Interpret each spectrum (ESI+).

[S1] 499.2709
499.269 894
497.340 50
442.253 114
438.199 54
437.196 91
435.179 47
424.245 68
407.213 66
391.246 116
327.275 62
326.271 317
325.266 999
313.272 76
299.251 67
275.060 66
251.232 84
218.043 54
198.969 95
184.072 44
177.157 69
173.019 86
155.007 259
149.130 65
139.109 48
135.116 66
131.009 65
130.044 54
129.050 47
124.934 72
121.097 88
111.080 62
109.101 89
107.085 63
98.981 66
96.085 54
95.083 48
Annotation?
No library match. Formula: undetermined. Fragments with one fitting formula: 135.116 C10H15+, 121.097 C4H13N2O2+, 109.101 C8H13+, 107.085 C8H11+. Retention 385 s.

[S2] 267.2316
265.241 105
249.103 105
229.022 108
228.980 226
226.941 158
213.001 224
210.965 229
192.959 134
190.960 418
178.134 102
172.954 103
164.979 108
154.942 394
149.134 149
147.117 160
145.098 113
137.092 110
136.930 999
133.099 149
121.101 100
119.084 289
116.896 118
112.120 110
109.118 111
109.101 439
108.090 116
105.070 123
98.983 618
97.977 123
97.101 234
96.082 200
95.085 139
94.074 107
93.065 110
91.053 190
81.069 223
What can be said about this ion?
Ion formula probably C17H31O2+. Some main peaks are unassigned, so the spectrum may be mixed. Retention 388 s.

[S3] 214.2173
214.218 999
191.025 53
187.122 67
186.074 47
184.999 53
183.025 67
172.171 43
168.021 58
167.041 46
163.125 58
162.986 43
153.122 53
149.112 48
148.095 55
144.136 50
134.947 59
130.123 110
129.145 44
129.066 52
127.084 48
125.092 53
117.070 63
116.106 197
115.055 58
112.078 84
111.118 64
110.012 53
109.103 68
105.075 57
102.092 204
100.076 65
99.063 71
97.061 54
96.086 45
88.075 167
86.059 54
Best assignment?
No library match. Candidate ion formulas, none certain: C13H28NO+ 0.38. Precursor loses C3H6 to 172.171. Fragments with one fitting formula: 130.123 C7H16NO+, 102.092 C5H12NO+, 100.076 C5H10NO+, 88.075 C4H10NO+, 86.059 C4H8NO+. Retention 394 s.

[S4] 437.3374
437.334 47 C25H45N2O4+ precursor
435.318 412
378.301 55 C23H40NO3+ (loss of C2H5NO)
310.311 56 C20H40NO+ (loss of C5H5NO3)
299.262 124
194.079 42
190.128 94
189.124 586
172.097 269 C8H14NO3+
154.086 83 C8H12NO2+
130.085 187 C6H12NO2+
129.103 110 C6H13N2O+
113.080 75
112.075 999 C6H10NO+
109.102 69
What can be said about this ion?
Likely formula C25H44N2O4 ([M+H]+, ion C25H45N2O4+). (p = 0.78). Retention 395 s.

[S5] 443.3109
299.259 46 C18H35O3+ (loss of C5H8N2O3)
297.259 57
296.257 89 C18H34NO2+ (loss of C5H9NO4)
271.232 47
268.266 67
219.097 122 C8H15N2O5+
218.042 41
201.080 48
184.062 99
173.093 117
149.064 100
148.060 999 C5H10NO4+
137.131 54
131.056 113
131.036 53
130.049 537 C5H8NO3+
102.054 319 C4H8NO2+
84.042 204
What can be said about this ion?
Likely formula C23H42N2O6 ([M+H]+, ion C23H43N2O6+). Likely class: Carboxylic acids and derivatives. (p = 0.81). Retention 401 s.

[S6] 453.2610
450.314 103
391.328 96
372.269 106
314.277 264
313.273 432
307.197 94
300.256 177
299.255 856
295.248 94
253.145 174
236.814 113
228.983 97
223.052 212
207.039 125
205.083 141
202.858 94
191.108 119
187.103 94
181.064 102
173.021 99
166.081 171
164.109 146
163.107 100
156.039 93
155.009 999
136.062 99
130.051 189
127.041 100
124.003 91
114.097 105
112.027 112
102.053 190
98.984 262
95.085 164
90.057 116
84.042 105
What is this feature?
Ion formula probably C21H42O8P+. This scan alone may not settle the call. Retention 406 s.

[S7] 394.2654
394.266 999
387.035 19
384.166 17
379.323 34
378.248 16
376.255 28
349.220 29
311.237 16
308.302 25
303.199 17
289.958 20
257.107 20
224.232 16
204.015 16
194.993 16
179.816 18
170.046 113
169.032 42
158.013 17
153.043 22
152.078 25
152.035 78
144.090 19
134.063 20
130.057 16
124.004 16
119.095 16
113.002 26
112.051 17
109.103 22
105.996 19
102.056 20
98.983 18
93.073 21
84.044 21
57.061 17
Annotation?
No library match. Formula: undetermined. Precursor loses H2O to 376.255. Fragments with one fitting formula: 102.056 C4H8NO2+, 84.044 C4H6NO+. Retention 407 s.

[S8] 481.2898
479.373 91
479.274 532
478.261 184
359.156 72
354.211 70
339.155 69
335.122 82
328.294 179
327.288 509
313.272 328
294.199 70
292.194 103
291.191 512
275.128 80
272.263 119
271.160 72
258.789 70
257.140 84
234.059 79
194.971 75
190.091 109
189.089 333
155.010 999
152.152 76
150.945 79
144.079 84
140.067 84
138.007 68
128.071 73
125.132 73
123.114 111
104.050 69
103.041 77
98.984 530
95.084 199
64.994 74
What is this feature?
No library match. Formula: undetermined. Fragments with one fitting formula: 128.071 C6H10NO2+, 125.132 C9H17+. Retention 413 s.

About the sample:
The study covers: Staphylococcus aureus, Staphylococcus haemolyticus, Acinetobacter pittii, Pantoea conspicua
Instrument: maXis
Material: bacterial isolate extract
Method: C18 reversed phase, positive mode, maXis Impact
Extract: 50% methanol
Dataset: Metabolome vs Metagenome Project
